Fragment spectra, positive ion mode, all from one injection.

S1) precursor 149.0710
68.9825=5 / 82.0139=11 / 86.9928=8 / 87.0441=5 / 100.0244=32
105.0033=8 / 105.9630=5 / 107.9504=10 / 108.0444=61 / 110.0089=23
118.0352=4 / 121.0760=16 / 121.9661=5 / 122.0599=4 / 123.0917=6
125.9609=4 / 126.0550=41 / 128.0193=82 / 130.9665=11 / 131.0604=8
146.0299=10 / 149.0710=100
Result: The ion is C8H9N2O+. This scan alone may not settle the call. Some main peaks are unassigned, so the spectrum may be mixed. Retention 8.7 min.

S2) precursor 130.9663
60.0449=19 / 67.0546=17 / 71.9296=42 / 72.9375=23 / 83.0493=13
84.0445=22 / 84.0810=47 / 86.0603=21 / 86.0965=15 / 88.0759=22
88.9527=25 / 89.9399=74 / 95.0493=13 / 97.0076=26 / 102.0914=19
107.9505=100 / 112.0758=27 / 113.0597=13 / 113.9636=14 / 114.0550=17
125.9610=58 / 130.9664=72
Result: Likely iron adduct ion: FeC2H5NO2+. Retention 8.7 min.

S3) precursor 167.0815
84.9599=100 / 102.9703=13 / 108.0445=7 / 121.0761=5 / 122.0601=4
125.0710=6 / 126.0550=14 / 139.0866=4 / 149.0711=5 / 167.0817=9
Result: C8H11N2O2+; most likely C8H10N2O2 as [M+H]+. No structure assigned. Some main peaks are unassigned, so the spectrum may be mixed. Retention 8.7 min.

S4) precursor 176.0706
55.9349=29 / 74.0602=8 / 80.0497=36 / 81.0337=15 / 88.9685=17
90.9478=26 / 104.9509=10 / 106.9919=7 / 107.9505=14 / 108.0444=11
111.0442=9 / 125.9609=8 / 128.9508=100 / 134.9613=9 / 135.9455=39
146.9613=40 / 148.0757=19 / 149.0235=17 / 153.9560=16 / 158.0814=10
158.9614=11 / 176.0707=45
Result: Ion formula probably C10H10NO2+. May be an in-source fragment. Some main peaks are unassigned, so the spectrum may be mixed. Retention 8.7 min.

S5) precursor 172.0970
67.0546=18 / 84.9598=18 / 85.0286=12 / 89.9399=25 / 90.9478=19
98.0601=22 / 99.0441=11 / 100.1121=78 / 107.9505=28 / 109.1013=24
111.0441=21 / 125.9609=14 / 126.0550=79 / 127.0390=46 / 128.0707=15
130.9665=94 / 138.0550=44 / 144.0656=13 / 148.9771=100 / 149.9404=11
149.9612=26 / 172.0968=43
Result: The ion is C8H14NO3+. Retention 8.7 min.
Assigned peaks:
  67.0546 C5H7+
  85.0286 C4H5O2+
  98.0601 C5H8NO+
  99.0441 C5H7O2+
  100.1121 C6H14N+
  111.0441 C6H7O2+
  126.0550 C6H8NO2+
  127.0390 C6H7O3+
  128.0707 C6H10NO2+
  138.0550 C7H8NO2+
  144.0656 C6H10NO3+
  172.0968 precursor

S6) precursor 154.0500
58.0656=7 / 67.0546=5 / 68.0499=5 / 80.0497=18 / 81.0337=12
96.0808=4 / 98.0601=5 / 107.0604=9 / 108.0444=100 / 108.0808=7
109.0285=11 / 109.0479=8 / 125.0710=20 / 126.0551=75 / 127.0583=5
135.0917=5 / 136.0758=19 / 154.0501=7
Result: C7H8NO3+; most likely C7H7NO3 as [M+H]+. No structure assigned. Retention 8.8 min.
Assigned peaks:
  67.0546 C5H7+
  68.0499 C4H6N+
  80.0497 C5H6N+
  81.0337 C5H5O+
  98.0601 C5H8NO+
  108.0444 C6H6NO+
  109.0285 C6H5O2+
  126.0551 C6H8NO2+
  154.0501 precursor

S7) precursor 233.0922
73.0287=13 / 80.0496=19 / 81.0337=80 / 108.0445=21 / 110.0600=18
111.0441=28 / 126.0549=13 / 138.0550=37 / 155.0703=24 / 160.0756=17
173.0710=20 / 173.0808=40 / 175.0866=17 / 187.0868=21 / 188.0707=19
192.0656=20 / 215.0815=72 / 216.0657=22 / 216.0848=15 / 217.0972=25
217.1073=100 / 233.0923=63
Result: The ion is C12H13N2O3+. Retention 8.8 min.
Assigned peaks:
  73.0287 C3H5O2+
  80.0496 C5H6N+
  81.0337 C5H5O+
  108.0445 C6H6NO+
  110.0600 C6H8NO+
  111.0441 C6H7O2+
  126.0549 C6H8NO2+
  138.0550 C7H8NO2+
  155.0703 C8H11O3+
  160.0756 C10H10NO+
  173.0710 C10H9N2O+
  175.0866 C10H11N2O+
  187.0868 C11H11N2O+
  188.0707 C11H10NO2+
  192.0656 C10H10NO3+
  215.0815 C12H11N2O2+
  216.0657 C12H10NO3+
  233.0923 precursor

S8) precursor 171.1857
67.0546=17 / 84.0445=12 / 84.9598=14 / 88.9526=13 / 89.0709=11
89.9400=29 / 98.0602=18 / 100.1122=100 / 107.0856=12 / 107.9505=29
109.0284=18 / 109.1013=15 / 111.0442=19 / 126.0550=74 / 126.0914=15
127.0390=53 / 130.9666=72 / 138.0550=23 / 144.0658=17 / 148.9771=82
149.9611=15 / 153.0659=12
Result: Ion formula probably C10H23N2+. The call may need more than this one scan. Some main peaks are unassigned, so the spectrum may be mixed. Retention 8.8 min.

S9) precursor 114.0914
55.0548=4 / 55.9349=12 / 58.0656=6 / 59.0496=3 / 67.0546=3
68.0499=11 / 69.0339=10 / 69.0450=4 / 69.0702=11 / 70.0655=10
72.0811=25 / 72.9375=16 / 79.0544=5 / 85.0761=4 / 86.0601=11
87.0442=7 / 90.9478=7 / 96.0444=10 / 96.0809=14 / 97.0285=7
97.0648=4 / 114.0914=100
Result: C6H12NO+; most likely C6H11NO as [M+H]+. No structure assigned. Retention 8.8 min.
Assigned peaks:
  55.0548 C4H7+
  58.0656 C3H8N+
  59.0496 C3H7O+
  67.0546 C5H7+
  68.0499 C4H6N+
  69.0339 C4H5O+
  69.0702 C5H9+
  70.0655 C4H8N+
  72.0811 C4H10N+
  79.0544 C6H7+
  86.0601 C4H8NO+
  96.0809 C6H10N+
  97.0648 C6H9O+
  114.0914 precursor
Possible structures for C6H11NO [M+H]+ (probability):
  0.19 Caprolactam, OC1=NCCCCC1
  0.05 3-iminohexan-2-one, CCCC(=N)C(C)=O
  0.76 none of these

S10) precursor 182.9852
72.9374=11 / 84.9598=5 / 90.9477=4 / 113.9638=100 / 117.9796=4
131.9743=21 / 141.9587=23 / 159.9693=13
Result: Likely inorganic or metal-containing ion. Retention 8.8 min.

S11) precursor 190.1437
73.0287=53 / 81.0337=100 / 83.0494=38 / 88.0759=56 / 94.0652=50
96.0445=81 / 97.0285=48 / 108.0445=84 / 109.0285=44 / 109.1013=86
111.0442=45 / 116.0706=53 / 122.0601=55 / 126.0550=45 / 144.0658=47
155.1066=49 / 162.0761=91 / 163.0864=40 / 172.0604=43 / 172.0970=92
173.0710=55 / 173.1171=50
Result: The ion is C9H20NO3+. Retention 8.9 min.

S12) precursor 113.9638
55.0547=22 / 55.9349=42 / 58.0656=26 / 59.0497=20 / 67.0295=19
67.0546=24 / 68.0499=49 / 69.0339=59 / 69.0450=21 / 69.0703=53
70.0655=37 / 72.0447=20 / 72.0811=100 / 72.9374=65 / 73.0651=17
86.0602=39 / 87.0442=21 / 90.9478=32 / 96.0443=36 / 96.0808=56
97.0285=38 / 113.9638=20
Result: Likely iron adduct ion: FeC2H4NO+. This scan alone may not settle the call. Retention 8.9 min.

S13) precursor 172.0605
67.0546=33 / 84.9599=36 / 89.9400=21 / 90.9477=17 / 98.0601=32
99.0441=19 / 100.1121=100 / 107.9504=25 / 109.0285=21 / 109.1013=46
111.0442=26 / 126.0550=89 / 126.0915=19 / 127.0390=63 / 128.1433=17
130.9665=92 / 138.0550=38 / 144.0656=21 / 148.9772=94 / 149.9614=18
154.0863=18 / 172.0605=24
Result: Ion formula probably C7H10NO4+. This scan alone may not settle the call. Some main peaks are unassigned, so the spectrum may be mixed. Retention 8.9 min.

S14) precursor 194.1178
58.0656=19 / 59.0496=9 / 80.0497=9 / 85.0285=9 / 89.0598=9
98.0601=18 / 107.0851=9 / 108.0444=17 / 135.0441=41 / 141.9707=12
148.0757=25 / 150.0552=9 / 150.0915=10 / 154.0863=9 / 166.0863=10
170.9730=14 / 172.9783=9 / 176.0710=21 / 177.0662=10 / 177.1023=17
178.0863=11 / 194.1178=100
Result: C11H16NO2+; most likely C11H15NO2 as [M+H]+. No structure assigned. Retention 8.9 min.
Assigned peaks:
  58.0656 C3H8N+
  59.0496 C3H7O+
  80.0497 C5H6N+
  85.0285 C4H5O2+
  98.0601 C5H8NO+
  107.0851 C8H11+
  108.0444 C6H6NO+
  135.0441 C8H7O2+
  148.0757 C9H10NO+
  150.0552 C8H8NO2+
  150.0915 C9H12NO+
  154.0863 C8H12NO2+
  166.0863 C9H12NO2+
  178.0863 C10H12NO2+
  194.1178 precursor

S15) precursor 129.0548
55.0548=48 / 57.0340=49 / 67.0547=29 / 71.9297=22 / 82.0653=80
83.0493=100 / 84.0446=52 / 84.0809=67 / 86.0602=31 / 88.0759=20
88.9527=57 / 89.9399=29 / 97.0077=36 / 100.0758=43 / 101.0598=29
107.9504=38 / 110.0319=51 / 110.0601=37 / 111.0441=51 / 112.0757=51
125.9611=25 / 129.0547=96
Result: Losses from the precursor: H2O to 111.0441, CO to 101.0598, CH2O2 to 83.0493, C2H2O3 to 55.0548. By mass alone: 111.0441 C6H7O2+, 101.0598 C5H9O2+, 84.0446 C4H6NO+, 83.0493 C5H7O+, 67.0547 C5H7+, 57.0340 C3H5O+, 55.0548 C4H7+. Retention 8.9 min.

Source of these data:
MS platform: Q Exactive
Study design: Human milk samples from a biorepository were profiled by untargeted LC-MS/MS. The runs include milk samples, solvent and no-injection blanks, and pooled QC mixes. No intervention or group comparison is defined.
Method: no injection blank
Run type: blank
